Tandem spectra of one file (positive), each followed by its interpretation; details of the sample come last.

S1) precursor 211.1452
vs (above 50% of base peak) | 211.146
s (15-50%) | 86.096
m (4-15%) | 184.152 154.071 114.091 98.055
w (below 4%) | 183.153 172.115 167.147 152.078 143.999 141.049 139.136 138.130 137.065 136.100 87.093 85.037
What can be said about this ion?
Tentative composition C11H19N2O2+. Elutes at 12.2 min.

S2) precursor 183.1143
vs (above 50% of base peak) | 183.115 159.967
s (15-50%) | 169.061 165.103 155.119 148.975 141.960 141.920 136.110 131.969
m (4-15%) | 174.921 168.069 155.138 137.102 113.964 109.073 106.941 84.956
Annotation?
Neutral losses: H2O to 165.103, CO to 155.119. By mass alone: 155.119 C8H15N2O+. No formula scored well. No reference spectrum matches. Elutes at 12.6 min.

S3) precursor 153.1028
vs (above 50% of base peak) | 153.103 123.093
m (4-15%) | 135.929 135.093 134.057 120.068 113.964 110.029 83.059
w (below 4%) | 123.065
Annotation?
Tentative composition C8H13N2O+. Elutes at 11.9 min.
Annotated peaks: 153.103 C8H13N2O+ (precursor) | 123.093 C7H11N2+ (CH2O lost) | 83.059 C4H7N2+ (C4H6O lost)
Chance of each structure for C8H12N2O [M+H]+: CCc1cnc(CCO)cn1 (in silico) 10% | none of these 90%

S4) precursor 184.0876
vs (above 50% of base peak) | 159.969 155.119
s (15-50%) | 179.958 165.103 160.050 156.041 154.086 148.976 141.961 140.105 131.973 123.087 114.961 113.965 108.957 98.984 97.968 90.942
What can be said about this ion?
Reads as inorganic or metal-containing ion. This scan alone may not settle the call. Elutes at 12.6 min.

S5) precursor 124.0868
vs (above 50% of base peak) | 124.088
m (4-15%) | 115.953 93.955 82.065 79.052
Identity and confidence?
Likely formula C6H9N3 ([M+H]+, ion C6H10N3+). Elutes at 12.0 min.

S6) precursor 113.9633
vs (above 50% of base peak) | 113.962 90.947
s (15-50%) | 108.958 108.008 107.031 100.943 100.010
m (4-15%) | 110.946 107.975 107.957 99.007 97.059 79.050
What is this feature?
Reads as inorganic or metal-containing ion. Elutes at 12.4 min.

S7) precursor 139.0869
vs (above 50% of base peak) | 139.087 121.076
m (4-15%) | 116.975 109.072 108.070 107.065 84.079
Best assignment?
Likely formula C7H10N2O ([M+H]+, ion C7H11N2O+). This scan alone may not settle the call. Elutes at 12.1 min.
Annotated peaks: 139.087 C7H11N2O+ (precursor) | 121.076 C7H9N2+ (H2O lost)
Chance of each structure for C7H10N2O [M+H]+: 2-(3-methylpyrazin-2-yl)ethanol, Cc1nccnc1CCO 27% | 2-(6-methylpyrazin-2-yl)ethanol, Cc1cncc(CCO)n1 19% | 2-(5-methylpyrazin-2-yl)ethanol, Cc1cnc(CCO)cn1 4% | 3-(2-methyl-1H-imidazol-5-yl)prop-2-en-1-ol, Cc1ncc(C=CCO)[nH]1 3% | none of these 47%

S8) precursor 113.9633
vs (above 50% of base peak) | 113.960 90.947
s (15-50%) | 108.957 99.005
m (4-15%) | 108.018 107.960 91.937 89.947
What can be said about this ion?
Reads as inorganic or metal-containing ion. Elutes at 12.3 min.

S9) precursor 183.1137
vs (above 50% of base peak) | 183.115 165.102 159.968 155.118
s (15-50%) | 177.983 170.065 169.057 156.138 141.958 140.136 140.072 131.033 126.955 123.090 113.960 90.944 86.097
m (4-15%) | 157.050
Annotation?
Neutral losses: H2O to 165.102, CO to 155.118. By mass alone: 140.072 C7H10NO2+, 86.097 C5H12N+. No formula scored well. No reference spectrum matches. Elutes at 12.6 min.

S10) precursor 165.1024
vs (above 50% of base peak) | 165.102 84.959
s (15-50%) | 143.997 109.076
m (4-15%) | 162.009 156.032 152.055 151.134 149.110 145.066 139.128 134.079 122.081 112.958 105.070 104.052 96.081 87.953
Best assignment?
By mass alone: 109.076 C6H9N2+, 96.081 C6H10N+. No formula scored well. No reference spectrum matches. Elutes at 12.4 min.

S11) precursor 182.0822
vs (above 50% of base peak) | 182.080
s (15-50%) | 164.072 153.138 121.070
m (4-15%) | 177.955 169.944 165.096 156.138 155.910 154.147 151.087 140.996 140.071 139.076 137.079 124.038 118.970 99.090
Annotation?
Tentative composition C9H12NO3+. This scan alone may not settle the call. Elutes at 12.0 min.

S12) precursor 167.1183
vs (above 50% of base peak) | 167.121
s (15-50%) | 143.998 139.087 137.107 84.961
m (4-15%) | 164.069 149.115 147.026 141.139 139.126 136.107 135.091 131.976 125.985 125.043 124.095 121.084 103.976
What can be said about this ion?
Neutral losses: C2H4 to 139.087, CH2O to 137.107, CH4O to 135.091. By mass alone: 137.107 C8H13N2+. No formula scored well. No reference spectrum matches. Elutes at 12.7 min.

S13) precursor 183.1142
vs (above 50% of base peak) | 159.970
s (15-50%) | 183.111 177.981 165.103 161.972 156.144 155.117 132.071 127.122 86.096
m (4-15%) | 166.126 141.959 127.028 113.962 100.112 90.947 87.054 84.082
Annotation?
Tentative composition C9H15N2O2+. This scan alone may not settle the call. Elutes at 12.7 min.

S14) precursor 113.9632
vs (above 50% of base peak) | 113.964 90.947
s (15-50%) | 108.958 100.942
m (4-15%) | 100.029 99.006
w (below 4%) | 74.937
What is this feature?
Reads as inorganic or metal-containing ion. Elutes at 12.3 min.

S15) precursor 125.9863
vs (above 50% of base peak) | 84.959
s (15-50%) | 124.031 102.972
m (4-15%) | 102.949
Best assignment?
Reads as calcium adduct ion (CaC3H4NO2+). This scan alone may not settle the call. Elutes at 12.2 min.

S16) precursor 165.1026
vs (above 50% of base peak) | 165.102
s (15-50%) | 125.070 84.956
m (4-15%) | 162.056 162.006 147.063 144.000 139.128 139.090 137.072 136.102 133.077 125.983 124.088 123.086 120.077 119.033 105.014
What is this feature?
Tentative composition C9H13N2O+. This scan alone may not settle the call. Elutes at 12.6 min.

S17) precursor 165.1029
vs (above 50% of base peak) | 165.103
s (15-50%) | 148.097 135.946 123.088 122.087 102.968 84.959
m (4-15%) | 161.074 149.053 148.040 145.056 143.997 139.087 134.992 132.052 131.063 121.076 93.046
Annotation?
Tentative composition C9H13N2O+. This scan alone may not settle the call. Some main peaks are unassigned, so the spectrum may be mixed. Elutes at 12.5 min.

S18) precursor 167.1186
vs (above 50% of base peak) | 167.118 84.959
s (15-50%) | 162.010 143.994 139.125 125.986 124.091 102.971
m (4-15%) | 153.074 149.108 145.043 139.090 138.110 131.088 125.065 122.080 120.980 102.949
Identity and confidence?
Tentative composition C9H15N2O+. This scan alone may not settle the call. Some main peaks are unassigned, so the spectrum may be mixed. Elutes at 12.5 min.

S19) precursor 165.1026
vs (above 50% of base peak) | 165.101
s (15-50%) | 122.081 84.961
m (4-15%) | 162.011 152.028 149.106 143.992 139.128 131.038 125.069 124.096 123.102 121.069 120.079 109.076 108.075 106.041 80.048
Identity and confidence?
Tentative composition C9H13N2O+. Elutes at 12.6 min.

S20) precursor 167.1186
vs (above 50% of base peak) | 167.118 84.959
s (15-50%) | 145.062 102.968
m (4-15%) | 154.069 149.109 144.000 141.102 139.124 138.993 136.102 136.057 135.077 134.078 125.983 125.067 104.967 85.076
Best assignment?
Tentative composition C9H15N2O+. This scan alone may not settle the call. Some main peaks are unassigned, so the spectrum may be mixed. Elutes at 12.6 min.

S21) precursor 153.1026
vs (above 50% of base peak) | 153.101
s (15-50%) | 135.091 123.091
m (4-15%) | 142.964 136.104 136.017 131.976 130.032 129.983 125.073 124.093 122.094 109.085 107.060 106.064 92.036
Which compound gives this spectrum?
Likely formula C8H12N2O ([M+H]+, ion C8H13N2O+). Elutes at 12.4 min.
Annotated peaks: 153.101 C8H13N2O+ (precursor) | 135.091 C8H11N2+ (H2O lost) | 123.091 C7H11N2+ (CH2O lost) | 107.060 C6H7N2+ (C2H6O lost) | 106.064 C7H8N+ (CH5NO lost)
Chance of each structure for C8H12N2O [M+H]+: (2,5-dimethyl-6-methylidene-1H-pyrazin-3-yl)methanol, C=C1NC(C)=C(CO)N=C1C 17% | CCc1cncc(CCO)n1 (in silico) 3% | CCc1cnc(CCO)cn1 (in silico) 3% | none of these 77%

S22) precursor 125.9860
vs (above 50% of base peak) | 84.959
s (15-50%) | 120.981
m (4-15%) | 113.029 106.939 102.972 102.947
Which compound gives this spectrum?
Reads as calcium adduct ion (CaC3H4NO2+). Elutes at 12.3 min.

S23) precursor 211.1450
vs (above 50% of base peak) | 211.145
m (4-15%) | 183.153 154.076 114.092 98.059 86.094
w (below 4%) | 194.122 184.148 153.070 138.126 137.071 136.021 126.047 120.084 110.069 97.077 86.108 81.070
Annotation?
Tentatively Cyclo(proline-leucine), CC(C)CC1NC(=O)C2CCCN2C1=O or a related isomer (C11H18N2O2, [M+H]+). Elutes at 12.0 min.

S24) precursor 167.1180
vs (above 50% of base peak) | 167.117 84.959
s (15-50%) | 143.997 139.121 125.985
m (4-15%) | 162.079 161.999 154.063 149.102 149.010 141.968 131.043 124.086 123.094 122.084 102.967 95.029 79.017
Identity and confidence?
Tentative composition C9H15N2O+. This spectrum alone may not be enough to confirm it. Some main peaks are unassigned, so the spectrum may be mixed. Elutes at 12.3 min.

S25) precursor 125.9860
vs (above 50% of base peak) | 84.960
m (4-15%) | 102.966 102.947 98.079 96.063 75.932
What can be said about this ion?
Reads as calcium adduct ion (CaC3H4NO2+). Elutes at 12.3 min.

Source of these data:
Source given for the study: Escherichia coli
Mass spectrometer: maXis 4G
Preparation in this study: Culture supernatants from TSB overnight cultures at 37 C, solid-phase extraction (Oasis HLB, methanol elution); reverse-phase C18 UHPLC, positive-mode qTOF MS/MS (Bruker), 13 min gradient.
Run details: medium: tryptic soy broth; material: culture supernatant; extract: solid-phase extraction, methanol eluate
Dataset: AMG Bloom Attack
MassIVE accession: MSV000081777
